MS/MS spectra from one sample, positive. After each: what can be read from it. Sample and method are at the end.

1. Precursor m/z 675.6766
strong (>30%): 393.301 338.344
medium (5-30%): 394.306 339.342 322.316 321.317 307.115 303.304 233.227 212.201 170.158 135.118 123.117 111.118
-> A weak lead: FA 22:1 amide, C22H43NO, [2M+H]+. This ion alone may not settle the call. It comes off at 551 s.
Fragment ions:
111.118 = C8H15+
123.117 = C9H15+
212.201 = C13H26NO+
233.227 = C17H29+
303.304 = C22H39+
321.317 = C22H41O+
338.344 = C22H44NO+

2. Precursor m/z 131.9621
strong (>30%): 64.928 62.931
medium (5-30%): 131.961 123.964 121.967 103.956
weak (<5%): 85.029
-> Reads as inorganic or metal-containing ion. It comes off at 571 s.

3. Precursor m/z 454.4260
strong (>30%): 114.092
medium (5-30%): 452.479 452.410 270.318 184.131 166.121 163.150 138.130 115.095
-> Tentative formulas, best first: C28H56NO3+ 0.26. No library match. It comes off at 588 s.

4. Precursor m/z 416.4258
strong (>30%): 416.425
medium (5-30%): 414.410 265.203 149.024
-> Best ion formula, uncertain: C29H54N+. It comes off at 592 s.

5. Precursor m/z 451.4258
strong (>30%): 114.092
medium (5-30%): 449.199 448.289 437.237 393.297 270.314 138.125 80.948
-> Best ion formula, uncertain: C28H55N2O2+. A better scan would help confirm this. It comes off at 593 s.
Fragment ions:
114.092 = C6H12NO+

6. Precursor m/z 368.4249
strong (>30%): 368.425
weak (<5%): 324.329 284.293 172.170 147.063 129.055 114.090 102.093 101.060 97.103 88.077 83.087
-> Best ion formula, uncertain: C25H54N+. It comes off at 621 s.

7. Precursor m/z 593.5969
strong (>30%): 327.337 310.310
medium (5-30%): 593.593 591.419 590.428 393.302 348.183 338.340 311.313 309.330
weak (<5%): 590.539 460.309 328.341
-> Best ion formula, uncertain: C38H77N2O2+. The call may need more than this one scan. It comes off at 634 s.
Fragment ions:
310.310 = C20H40NO+
327.337 = C20H43N2O+
593.593 = C38H77N2O2+ (precursor)
Possible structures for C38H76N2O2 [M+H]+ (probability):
0.52 CCCCCCCCCCCCCCCCCC(=O)NCCNC(=O)CCCCCCCCCCCCCCCCC
0.03 N-(2-aminoethyl)-N-octadecanoyloctadecanamide, CCCCCCCCCCCCCCCCCC(=O)N(CCN)C(=O)CCCCCCCCCCCCCCCCC
0.45 not listed

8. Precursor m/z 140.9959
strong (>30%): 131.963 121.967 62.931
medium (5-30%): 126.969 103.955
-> Reads as inorganic or metal-containing ion. It comes off at 670 s.

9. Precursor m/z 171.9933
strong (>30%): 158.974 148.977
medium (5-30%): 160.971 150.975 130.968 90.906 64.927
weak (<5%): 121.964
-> Reads as inorganic or metal-containing ion. It comes off at 683 s.

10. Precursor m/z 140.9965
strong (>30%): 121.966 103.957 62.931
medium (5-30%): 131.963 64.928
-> Reads as inorganic or metal-containing ion. It comes off at 699 s.

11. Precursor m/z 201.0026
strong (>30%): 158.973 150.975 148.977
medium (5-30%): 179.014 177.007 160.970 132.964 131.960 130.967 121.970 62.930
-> Reads as inorganic or metal-containing ion. It comes off at 726 s.

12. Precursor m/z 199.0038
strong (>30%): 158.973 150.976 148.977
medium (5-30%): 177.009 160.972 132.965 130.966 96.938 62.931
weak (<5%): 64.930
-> Reads as inorganic or metal-containing ion. It comes off at 730 s.

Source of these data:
Source: Acinonyx jubatus
Instrument: maXis
Run type: standard
Project: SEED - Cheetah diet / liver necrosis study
Tags: cheetah, liver, diet, food, fecal
